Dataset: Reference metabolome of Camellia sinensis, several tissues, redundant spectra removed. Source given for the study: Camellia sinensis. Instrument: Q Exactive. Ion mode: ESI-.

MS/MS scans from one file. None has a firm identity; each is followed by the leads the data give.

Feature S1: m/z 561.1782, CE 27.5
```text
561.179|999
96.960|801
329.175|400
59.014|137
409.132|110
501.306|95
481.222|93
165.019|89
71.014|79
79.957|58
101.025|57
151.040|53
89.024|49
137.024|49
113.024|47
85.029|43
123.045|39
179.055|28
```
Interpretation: Losses from the precursor: SO3 to 481.222. Low-mass fragments fit 113.024 C5H5O3-, 101.025 C4H5O3-, 89.024 C3H5O3-, 85.029 C4H5O2-, 71.014 C3H3O2-, 59.014 C2H3O2-.

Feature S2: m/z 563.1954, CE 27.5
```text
563.198|999 (precursor)
96.960|755 (HO4S-)
331.190|311
79.957|266
59.014|244 (C2H3O2-)
165.019|240 (C8H5O4-)
61.988|164
137.024|121 (C7H5O3-)
71.014|118 (C3H3O2-)
108.046|117
483.238|116 (C28H35O7- (loss of SO3))
301.996|97
300.994|93
299.991|76
503.325|75
89.025|70 (C3H5O3-)
411.149|67 (C20H27O7S- (loss of C8H8O3))
316.016|64
```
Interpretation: Ion formula probably C28H35O10S-.

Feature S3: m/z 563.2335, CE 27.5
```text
327.145|999 (C16H23O7-)
489.197|631 (C22H33O12- (loss of C3H6O2))
71.014|301 (C3H3O2-)
563.233|279 (precursor)
181.087|252 (C10H13O3-)
401.181|247 (C19H29O9- (loss of C6H10O5))
59.014|209 (C2H3O2-)
101.024|204 (C4H5O3-)
85.029|176 (C4H5O2-)
73.029|111 (C3H5O2-)
166.063|106 (C9H10O3-•)
113.025|83 (C5H5O3-)
490.200|53
89.024|52 (C3H5O3-)
83.014|51 (C4H3O2-)
312.121|50
328.147|49
167.071|44 (C9H11O3-)
```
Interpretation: Ion formula probably C25H39O14-. The call may need more than this one scan.

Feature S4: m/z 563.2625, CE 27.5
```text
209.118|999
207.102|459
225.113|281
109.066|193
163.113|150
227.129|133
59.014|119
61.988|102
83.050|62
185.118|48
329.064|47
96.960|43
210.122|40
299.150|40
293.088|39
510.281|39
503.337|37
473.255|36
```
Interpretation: Low-mass fragments fit 109.066 C7H9O-, 83.050 C5H7O-, 59.014 C2H3O2-. Candidate ion formulas, none certain: C28H39N2O10- (score 0.12, explains 88%).

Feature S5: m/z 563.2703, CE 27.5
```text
371.207|999 (C19H31O7- (loss of C7H12O6))
59.014|420 (C2H3O2-)
503.250|406 (C24H39O11- (loss of C2H4O2))
71.014|405 (C3H3O2-)
101.024|333 (C4H5O3-)
113.024|192 (C5H5O3-)
85.029|173 (C4H5O2-)
89.024|169 (C3H5O3-)
161.045|142 (C6H9O5-)
73.029|135 (C3H5O2-)
131.035|87 (C5H7O4-)
83.014|57 (C4H3O2-)
372.211|57
99.009|55 (C4H3O3-)
149.045|47 (C5H9O5-)
209.154|36
119.035|35
57.034|32
```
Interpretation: Tentatively CC1=C(CCC(C)OC2OC(COC3OCC(O)C(O)C3O)C(O)C(O)C2O)C(C)(C)CC(=O)C1 or a related isomer (C24H40O11, [M+CH3COO]-).
Candidates for C24H40O11 [M+CH3COO]-, with the chance of each: 0.11 CC1=C(CCC(C)OC2OC(COC3OCC(O)C(O)C3O)C(O)C(O)C2O)C(C)(C)CC(=O)C1; 0.89 other

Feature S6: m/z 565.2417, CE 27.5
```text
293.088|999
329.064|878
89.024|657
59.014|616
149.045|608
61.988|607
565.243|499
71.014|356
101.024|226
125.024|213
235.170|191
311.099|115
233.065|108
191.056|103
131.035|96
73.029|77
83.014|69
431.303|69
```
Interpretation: Low-mass fragments fit 125.024 C6H5O3-, 101.024 C4H5O3-, 89.024 C3H5O3-, 83.014 C4H3O2-, 73.029 C3H5O2-, 71.014 C3H3O2-, 59.014 C2H3O2-. Commonly read as 89.024 (lactate), though other structures fit. Candidate ion formulas, none certain: C28H41N2O6S2- (score 0.23, explains 91%); C27H37N2O11- (score 0.11, explains 85%).

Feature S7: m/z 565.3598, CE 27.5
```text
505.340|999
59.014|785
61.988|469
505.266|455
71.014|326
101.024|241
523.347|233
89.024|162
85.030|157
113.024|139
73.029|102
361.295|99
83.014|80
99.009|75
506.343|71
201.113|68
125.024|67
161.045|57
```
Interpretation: Losses from the precursor: C2H4O2 to 505.340. Low-mass fragments fit 125.024 C6H5O3-, 113.024 C5H5O3-, 101.024 C4H5O3-, 99.009 C4H3O3-, 89.024 C3H5O3-, 85.030 C4H5O2-, 83.014 C4H3O2-, 73.029 C3H5O2-, 71.014 C3H3O2-, 59.014 C2H3O2-. Commonly read as 89.024 (lactate), though other structures fit.

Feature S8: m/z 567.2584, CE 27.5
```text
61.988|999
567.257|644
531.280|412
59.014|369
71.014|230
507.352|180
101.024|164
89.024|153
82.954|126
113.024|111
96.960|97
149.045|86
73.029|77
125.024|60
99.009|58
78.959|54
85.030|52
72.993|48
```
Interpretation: Low-mass fragments fit 113.024 C5H5O3-, 101.024 C4H5O3-, 99.009 C4H3O3-, 89.024 C3H5O3-, 85.030 C4H5O2-, 73.029 C3H5O2-, 71.014 C3H3O2-, 59.014 C2H3O2-. Commonly read as 89.024 (lactate), though other structures fit.

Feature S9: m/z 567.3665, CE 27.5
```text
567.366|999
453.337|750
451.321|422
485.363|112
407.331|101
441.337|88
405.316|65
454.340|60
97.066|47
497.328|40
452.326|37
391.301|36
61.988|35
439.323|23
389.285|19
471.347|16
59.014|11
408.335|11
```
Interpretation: Low-mass fragments fit 97.066 C6H9O-.

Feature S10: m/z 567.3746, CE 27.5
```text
507.353|999 (C26H51O9- (loss of C2H4O2))
59.014|513 (C2H3O2-)
61.988|479
71.014|304 (C3H3O2-)
101.024|247 (C4H5O3-)
113.024|141 (C5H5O3-)
82.954|135
85.029|133 (C4H5O2-)
73.029|124 (C3H5O2-)
96.960|79
508.360|73
99.009|66 (C4H3O3-)
89.024|63 (C3H5O3-)
57.034|57 (C3H5O-)
83.014|53 (C4H3O2-)
161.045|42 (C6H9O5-)
75.009|38
111.009|38
```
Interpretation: Ion formula probably C28H55O11-.

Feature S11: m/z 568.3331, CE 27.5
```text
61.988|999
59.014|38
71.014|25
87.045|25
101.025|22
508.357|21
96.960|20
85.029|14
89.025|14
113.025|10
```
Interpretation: Candidate ion formulas, none certain: C26H50NO12- (score 0.82, explains 87%).

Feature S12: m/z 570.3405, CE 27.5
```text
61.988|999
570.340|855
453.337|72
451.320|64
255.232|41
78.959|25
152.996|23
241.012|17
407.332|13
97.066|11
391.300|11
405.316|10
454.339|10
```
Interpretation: Candidate ion formulas, none certain: C26H53NO10P- (score 0.74, explains 92%). Assuming C26H53NO10P-: fragments: 453.337 C23H50O6P-, 451.320 C23H48O6P-.

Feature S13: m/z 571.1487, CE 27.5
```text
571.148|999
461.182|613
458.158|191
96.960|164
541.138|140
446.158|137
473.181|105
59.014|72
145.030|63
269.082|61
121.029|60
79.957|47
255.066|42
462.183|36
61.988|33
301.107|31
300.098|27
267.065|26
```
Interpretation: Losses from the precursor: CH2O to 541.138. Low-mass fragments fit 59.014 C2H3O2-.

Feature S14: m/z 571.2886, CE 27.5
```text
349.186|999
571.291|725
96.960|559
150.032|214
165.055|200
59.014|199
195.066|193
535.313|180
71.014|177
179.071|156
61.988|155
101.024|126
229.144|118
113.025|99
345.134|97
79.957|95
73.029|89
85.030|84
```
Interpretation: Losses from the precursor: HCl to 535.313. Low-mass fragments fit 113.025 C5H5O3-, 101.024 C4H5O3-, 85.030 C4H5O2-, 73.029 C3H5O2-, 71.014 C3H3O2-, 59.014 C2H3O2-.

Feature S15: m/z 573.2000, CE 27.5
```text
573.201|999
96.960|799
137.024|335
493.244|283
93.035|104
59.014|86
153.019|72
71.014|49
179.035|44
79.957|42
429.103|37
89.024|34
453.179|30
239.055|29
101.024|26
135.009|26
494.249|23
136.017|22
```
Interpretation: Losses from the precursor: SO3 to 493.244. Low-mass fragments fit 93.035 C6H5O-, 71.014 C3H3O2-, 59.014 C2H3O2-.

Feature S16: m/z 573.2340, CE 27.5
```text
165.056|999 (C9H9O3-)
150.032|896 (C8H6O3-•)
195.066|763 (C10H11O4-)
149.024|437 (C8H5O3-)
329.139|333 (C19H21O5-)
166.063|318 (C9H10O3-•)
343.119|287 (C19H19O6-)
525.213|263 (C29H33O9- (loss of CH4O2))
181.087|190 (C10H13O3-)
121.029|128 (C7H5O2-)
122.037|126 (C7H6O2-•)
164.048|104 (C9H8O3-•)
96.960|92
314.116|92
537.329|87
59.014|83 (C2H3O2-)
93.034|59 (C6H5O-)
180.043|59
```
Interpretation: Tentatively COc1cc(C(O)C(CO)Oc2ccc(C(O)C(CO)Oc3ccc(CCCO)cc3OC)cc2OC)ccc1O (C30H38O11, [M-H]-). Likely class: Dibenzylbutane lignans.
Candidates for C30H38O11 [M-H]-, with the chance of each: 0.59 COc1cc(C(O)C(CO)Oc2ccc(C(O)C(CO)Oc3ccc(CCCO)cc3OC)cc2OC)ccc1O; 0.41 other

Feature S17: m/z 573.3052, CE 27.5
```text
375.275|999 (C20H39O6- (loss of C6H11ClO5))
373.260|337 (C20H37O6-)
573.308|270 (precursor)
96.960|170
160.040|125
59.014|123 (C2H3O2-)
61.988|91
71.014|73 (C3H3O2-)
161.044|70
376.279|58
537.233|51
417.286|44 (C22H41O7- (loss of C4H9ClO4))
357.264|42 (C20H37O5-)
374.263|39
167.072|37
101.024|36
85.030|35
327.144|32
```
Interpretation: C26H50ClO11-; most likely C26H50O11 as [M+Cl]-. No structure assigned.

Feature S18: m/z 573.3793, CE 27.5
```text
59.014|999 (C2H3O2-)
61.988|10
```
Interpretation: Ion formula probably C34H53O7-.

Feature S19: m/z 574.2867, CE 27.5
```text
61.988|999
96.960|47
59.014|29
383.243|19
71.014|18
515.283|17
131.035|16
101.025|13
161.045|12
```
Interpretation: Candidate ion formulas, none certain: C31H44NO7S- (score 0.08, explains 89%).

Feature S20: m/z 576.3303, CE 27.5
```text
277.217|999 (C18H29O2-)
502.294|440 (C25H45NO7P- (loss of C3H6O2))
59.014|206 (C2H3O2-)
78.959|72 (O3P-)
278.220|50
503.297|34
242.080|33
152.996|15
168.043|15
224.069|10
```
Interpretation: C28H51NO9P-; most likely C26H48NO7P as [M+CH3COO]-. No structure assigned. Likely class: Glycerophospholipids.

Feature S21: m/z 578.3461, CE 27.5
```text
279.233|999 (C18H31O2-)
504.309|349 (C25H47NO7P- (loss of C3H6O2))
59.014|149 (C2H3O2-)
78.959|58 (O3P-)
280.236|49
505.313|30
242.080|29
80.965|26
168.043|13
152.996|11
```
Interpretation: A weak lead: LPC 18:2, C26H50NO7P, [M+CH3COO]-.

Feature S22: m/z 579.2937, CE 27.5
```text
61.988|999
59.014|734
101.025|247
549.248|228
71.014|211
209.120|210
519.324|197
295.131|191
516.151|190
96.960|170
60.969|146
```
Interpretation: Low-mass fragments fit 101.025 C4H5O3-, 71.014 C3H3O2-, 59.014 C2H3O2-.

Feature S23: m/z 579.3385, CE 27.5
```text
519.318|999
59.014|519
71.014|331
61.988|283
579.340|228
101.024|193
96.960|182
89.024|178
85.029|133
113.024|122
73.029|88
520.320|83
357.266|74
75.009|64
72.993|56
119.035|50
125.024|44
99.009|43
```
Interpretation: Losses from the precursor: C2H4O2 to 519.318. Low-mass fragments fit 113.024 C5H5O3-, 101.024 C4H5O3-, 89.024 C3H5O3-, 85.029 C4H5O2-, 75.009 C2H3O3-, 73.029 C3H5O2-, 72.993 C2HO3-, 71.014 C3H3O2-, 59.014 C2H3O2-. Commonly read as 89.024 (lactate), though other structures fit.

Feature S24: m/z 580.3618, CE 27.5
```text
281.248|999 (C18H33O2-)
506.325|394 (C25H49NO7P- (loss of C3H6O2))
59.014|143 (C2H3O2-)
61.988|61
282.252|53
78.959|52 (O3P-)
507.329|26
242.079|22
152.995|12
168.043|12
```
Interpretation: A weak lead: LPC 18:1, C26H52NO7P, [M+CH3COO]-.

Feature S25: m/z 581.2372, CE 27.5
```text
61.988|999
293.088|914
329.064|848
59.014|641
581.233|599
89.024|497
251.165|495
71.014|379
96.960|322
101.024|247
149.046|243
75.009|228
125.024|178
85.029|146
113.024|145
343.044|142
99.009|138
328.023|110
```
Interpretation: Low-mass fragments fit 125.024 C6H5O3-, 113.024 C5H5O3-, 101.024 C4H5O3-, 99.009 C4H3O3-, 89.024 C3H5O3-, 85.029 C4H5O2-, 75.009 C2H3O3-, 71.014 C3H3O2-, 59.014 C2H3O2-. Commonly read as 89.024 (lactate), though other structures fit.
